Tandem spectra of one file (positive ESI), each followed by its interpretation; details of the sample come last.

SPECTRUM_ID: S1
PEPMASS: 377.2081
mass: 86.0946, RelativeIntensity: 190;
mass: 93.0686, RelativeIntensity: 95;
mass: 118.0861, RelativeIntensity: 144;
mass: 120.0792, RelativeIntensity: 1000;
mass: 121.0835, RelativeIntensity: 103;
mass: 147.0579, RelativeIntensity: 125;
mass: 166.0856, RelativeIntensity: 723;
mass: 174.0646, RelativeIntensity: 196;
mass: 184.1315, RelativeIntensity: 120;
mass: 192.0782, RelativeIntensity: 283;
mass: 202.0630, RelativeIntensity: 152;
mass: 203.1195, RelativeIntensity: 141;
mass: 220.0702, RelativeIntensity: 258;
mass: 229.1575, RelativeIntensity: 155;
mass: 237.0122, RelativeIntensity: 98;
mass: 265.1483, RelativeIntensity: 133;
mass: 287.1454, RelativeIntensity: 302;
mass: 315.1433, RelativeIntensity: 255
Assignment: Tentative composition C20H29N2O5+. A better scan would help confirm this. Estimated probability 0.73. Elutes at 3.6 min.
Assigned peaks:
- 229.1575 C16H21O+
- 202.0630 C15H8N+
- 192.0782 C14H10N+
- 184.1315 C10H18NO2+
- 166.0856 C9H12NO2+
- 120.0792 C8H10N+
- 118.0861 C5H12NO2+
- 93.0686 C7H9+
- 86.0946 C5H12N+

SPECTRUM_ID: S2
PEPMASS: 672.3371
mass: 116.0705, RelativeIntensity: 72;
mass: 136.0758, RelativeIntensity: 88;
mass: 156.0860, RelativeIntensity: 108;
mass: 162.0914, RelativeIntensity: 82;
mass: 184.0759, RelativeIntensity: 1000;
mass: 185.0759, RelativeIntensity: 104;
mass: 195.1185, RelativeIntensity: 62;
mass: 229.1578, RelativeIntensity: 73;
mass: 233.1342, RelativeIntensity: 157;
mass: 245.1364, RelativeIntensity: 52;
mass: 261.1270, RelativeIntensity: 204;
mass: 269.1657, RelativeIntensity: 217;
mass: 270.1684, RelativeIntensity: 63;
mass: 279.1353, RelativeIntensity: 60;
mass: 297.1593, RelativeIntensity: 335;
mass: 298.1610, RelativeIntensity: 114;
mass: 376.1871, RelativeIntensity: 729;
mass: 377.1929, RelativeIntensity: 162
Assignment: Low-mass fragments fit 116.0705 C5H10NO2+. Formula: undetermined. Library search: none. Elutes at 3.6 min.

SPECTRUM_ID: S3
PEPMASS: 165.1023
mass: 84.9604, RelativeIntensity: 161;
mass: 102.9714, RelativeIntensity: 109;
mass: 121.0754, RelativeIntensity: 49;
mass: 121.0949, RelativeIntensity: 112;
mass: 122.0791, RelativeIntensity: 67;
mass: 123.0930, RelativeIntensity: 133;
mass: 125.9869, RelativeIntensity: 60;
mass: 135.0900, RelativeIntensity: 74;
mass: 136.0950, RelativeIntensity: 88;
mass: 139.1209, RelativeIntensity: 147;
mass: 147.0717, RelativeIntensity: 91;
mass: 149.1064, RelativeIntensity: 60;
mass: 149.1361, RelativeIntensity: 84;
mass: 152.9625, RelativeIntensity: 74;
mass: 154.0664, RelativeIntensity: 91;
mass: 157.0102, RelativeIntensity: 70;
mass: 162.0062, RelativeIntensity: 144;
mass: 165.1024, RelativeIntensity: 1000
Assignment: Tentative composition C9H13N2O+. A better scan would help confirm this. Elutes at 3.6 min.

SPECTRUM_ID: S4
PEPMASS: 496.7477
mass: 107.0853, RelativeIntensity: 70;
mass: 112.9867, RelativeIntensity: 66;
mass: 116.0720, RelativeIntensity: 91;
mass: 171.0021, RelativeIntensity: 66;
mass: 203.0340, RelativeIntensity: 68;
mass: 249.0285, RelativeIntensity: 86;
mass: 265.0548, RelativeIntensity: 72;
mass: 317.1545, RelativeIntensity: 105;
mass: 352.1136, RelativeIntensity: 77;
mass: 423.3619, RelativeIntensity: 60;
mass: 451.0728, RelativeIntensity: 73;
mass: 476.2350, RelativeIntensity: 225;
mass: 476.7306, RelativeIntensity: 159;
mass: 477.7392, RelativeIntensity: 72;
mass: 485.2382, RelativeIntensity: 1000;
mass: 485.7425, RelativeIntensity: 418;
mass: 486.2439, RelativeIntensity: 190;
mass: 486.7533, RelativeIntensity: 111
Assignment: Low-mass fragments fit 107.0853 C8H11+. Formula: undetermined. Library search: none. Elutes at 3.6 min.

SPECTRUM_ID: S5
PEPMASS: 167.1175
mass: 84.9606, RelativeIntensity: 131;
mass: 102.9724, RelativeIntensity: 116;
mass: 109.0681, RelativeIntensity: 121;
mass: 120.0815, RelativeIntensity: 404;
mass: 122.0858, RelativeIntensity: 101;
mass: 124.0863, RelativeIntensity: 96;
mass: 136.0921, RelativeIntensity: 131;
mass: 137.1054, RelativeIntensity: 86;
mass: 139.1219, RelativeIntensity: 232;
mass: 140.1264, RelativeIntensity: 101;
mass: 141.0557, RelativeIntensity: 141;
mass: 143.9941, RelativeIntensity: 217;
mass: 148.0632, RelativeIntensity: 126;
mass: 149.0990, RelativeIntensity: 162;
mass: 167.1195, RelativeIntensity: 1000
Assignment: Neutral losses: CO to 139.1219, CH2O to 137.1054. Formula: undetermined. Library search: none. Elutes at 3.6 min.

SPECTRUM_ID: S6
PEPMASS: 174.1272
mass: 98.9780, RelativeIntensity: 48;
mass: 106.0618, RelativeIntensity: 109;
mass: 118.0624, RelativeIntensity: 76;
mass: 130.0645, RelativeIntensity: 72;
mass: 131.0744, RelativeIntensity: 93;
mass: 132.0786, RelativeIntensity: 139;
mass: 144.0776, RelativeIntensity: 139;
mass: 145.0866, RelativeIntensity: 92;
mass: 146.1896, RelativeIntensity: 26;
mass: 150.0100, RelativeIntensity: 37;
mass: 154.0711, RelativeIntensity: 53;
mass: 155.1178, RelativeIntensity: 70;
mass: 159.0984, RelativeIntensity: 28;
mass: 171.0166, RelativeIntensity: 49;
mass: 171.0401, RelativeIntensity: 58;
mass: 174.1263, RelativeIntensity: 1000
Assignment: Ion C12H16N+, likely [M+H]+ of C12H15N; structure open. Elutes at 3.7 min.

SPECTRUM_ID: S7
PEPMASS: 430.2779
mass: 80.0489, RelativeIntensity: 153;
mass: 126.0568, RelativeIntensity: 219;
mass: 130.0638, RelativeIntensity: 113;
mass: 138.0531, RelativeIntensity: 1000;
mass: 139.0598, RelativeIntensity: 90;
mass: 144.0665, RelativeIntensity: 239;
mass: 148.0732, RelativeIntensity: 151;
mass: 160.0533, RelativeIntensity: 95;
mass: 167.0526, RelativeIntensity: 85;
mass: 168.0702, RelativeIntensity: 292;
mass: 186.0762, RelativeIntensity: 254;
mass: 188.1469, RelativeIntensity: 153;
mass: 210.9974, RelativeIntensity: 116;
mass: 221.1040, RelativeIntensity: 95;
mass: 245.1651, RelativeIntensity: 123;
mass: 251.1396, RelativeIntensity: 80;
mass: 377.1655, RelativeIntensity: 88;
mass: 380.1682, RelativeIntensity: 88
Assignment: Ion formula C22H40NO7+; adduct and structure open. Class: Organooxygen compounds. A better scan would help confirm this. Estimated probability 0.97. Elutes at 3.7 min.
Assigned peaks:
- 186.0762 C8H12NO4+
- 167.0526 C5H11O6+
- 139.0598 C4H11O5+
- 138.0531 C7H8NO2+
- 130.0638 C9H8N+
- 80.0489 C5H6N+

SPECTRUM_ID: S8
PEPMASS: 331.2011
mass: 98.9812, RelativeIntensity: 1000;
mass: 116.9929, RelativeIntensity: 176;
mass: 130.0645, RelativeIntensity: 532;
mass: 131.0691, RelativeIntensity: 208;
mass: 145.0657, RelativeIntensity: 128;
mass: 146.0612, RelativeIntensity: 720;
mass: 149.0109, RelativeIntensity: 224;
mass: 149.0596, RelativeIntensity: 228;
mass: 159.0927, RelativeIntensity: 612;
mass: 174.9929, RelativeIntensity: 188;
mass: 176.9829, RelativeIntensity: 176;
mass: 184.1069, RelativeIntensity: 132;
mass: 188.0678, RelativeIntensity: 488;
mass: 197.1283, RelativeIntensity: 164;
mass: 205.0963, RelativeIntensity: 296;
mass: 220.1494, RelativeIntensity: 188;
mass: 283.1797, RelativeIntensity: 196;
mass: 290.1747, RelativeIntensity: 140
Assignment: Ion formula C19H27N2O3+; adduct and structure open. Elutes at 3.7 min.

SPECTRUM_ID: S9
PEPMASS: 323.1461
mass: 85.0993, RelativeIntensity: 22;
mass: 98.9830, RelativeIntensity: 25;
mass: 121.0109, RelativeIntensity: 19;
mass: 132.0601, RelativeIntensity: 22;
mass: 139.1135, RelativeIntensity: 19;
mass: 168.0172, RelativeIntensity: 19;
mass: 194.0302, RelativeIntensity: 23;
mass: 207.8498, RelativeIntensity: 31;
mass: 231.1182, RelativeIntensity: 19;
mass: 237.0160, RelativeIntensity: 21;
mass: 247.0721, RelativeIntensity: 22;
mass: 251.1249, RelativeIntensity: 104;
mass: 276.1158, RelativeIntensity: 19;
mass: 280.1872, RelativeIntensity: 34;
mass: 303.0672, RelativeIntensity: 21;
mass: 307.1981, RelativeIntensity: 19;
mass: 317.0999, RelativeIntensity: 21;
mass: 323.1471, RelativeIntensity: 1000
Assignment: Low-mass fragments fit 85.0993 C6H13+. Formula: undetermined. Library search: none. Elutes at 3.7 min.

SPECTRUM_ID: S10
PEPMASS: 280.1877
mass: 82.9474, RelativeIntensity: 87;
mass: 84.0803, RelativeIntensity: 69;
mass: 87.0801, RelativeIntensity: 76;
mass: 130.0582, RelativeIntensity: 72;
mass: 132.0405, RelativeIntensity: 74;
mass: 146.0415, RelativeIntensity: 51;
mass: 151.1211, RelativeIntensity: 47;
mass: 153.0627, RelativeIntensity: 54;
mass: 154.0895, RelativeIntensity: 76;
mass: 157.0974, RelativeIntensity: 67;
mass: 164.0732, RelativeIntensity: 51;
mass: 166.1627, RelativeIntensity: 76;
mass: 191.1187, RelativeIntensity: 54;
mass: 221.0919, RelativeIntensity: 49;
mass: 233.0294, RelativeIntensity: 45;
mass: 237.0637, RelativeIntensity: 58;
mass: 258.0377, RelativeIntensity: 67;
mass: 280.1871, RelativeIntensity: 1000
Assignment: Tentative composition C14H27NNaO3+. Another ion of the same compound would help confirm this. Elutes at 3.8 min.

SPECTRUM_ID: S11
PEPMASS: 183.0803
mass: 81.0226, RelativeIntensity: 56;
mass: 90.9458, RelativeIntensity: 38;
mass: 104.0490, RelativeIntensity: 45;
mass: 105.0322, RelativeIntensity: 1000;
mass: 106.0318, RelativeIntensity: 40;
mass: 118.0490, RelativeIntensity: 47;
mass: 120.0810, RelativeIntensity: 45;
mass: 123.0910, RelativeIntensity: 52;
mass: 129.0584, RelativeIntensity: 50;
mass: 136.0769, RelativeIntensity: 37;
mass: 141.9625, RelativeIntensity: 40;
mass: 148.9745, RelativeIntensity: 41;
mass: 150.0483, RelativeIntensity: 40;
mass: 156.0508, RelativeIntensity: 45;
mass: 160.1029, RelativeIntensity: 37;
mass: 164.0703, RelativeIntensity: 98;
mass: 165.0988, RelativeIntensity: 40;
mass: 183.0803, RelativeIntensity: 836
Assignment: Tentatively Benzophenone, O=C(c1ccccc1)c1ccccc1 (C13H10O, [M+H]+). Estimated probability 0.57. Elutes at 3.8 min.
Assigned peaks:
- 183.0803 C13H11O+ (precursor)
- 105.0322 C7H5O+ loss of C6H6
Chance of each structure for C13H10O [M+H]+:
- Benzophenone, O=C(c1ccccc1)c1ccccc1: 57%
- Atractylodin, CC=CC#CC#CC=Cc1ccco1: 3%
- something else: 40%

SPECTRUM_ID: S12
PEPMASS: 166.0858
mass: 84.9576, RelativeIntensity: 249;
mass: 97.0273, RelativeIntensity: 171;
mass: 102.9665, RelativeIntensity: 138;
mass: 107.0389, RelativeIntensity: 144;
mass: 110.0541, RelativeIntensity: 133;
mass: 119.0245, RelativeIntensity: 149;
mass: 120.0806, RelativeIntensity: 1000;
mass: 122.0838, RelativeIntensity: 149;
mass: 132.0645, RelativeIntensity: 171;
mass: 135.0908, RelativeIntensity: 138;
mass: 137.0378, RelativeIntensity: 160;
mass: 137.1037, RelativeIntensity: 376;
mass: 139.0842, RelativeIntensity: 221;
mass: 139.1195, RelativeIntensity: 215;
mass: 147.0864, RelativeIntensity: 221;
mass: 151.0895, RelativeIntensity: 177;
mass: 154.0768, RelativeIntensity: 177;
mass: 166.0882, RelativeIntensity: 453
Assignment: Ion C9H12NO2+, likely [M+H]+ of C9H11NO2; structure open. Elutes at 3.8 min.

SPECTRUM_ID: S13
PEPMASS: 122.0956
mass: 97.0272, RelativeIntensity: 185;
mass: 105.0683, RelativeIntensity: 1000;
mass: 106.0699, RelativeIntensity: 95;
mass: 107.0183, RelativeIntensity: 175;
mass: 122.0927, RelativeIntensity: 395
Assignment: Ion formula C8H12N+; adduct and structure open. A better scan would help confirm this. Estimated probability 0.98. Elutes at 3.9 min.
Assigned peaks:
- 105.0683 C8H9+ loss of NH3

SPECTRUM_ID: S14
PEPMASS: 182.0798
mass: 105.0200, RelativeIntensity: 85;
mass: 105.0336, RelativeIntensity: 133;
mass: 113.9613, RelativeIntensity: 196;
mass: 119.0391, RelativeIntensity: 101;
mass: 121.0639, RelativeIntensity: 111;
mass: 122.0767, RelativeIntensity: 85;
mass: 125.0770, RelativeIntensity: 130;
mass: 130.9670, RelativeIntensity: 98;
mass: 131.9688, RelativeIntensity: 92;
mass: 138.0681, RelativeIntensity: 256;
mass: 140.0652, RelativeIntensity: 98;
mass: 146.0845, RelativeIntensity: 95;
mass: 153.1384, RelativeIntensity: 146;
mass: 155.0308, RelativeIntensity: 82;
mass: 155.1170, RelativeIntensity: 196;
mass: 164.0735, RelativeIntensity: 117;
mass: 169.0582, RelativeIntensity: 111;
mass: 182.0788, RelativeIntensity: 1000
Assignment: Ion formula C9H12NO3+; adduct and structure open. A better scan would help confirm this. Elutes at 3.9 min.

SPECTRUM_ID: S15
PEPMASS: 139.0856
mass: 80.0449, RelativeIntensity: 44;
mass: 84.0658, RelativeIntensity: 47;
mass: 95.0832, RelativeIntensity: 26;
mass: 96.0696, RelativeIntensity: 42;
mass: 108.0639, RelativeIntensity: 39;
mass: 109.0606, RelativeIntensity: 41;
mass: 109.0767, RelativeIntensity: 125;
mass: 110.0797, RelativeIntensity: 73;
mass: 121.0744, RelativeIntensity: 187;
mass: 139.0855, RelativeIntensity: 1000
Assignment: Ion C7H11N2O+, likely [M+H]+ of C7H10N2O; structure open. A better scan would help confirm this. Estimated probability 0.81. Elutes at 4.0 min.
Assigned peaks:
- 139.0855 C7H11N2O+ (precursor)
- 121.0744 C7H9N2+ loss of H2O
- 109.0767 C6H9N2+ loss of CH2O

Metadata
Sample origin: Escherichia coli
Mass spectrometer: maXis 4G
Run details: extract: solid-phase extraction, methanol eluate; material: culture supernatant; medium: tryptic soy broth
Project: AMG Bloom Attack
